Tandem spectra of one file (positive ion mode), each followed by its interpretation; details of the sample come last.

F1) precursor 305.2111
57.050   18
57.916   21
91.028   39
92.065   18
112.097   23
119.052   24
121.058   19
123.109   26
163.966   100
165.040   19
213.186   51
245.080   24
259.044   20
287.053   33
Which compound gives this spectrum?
Best ion formula, uncertain: C19H29O3+. tR 13.0 min.

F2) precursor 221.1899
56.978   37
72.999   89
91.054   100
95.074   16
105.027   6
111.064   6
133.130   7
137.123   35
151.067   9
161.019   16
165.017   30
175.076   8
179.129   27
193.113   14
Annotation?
Likely formula C15H24O ([M+H]+, ion C15H25O+). Much of the strong signal is not assigned to this ion. tR 13.0 min.

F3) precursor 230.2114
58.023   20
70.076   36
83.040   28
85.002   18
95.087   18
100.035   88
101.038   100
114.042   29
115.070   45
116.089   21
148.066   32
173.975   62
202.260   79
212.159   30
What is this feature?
Best ion formula, uncertain: C13H28NO2+. tR 13.0 min.

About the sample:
Species: Homo sapiens
MS platform: Orbitrap Eclipse
Material: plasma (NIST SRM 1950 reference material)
Method: MS/MS in quadrupole linear ion trap
Study: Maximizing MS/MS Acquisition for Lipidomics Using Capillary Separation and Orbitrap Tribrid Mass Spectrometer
Tags: lipidomics, nanoLC, tribrid instrument
Accession: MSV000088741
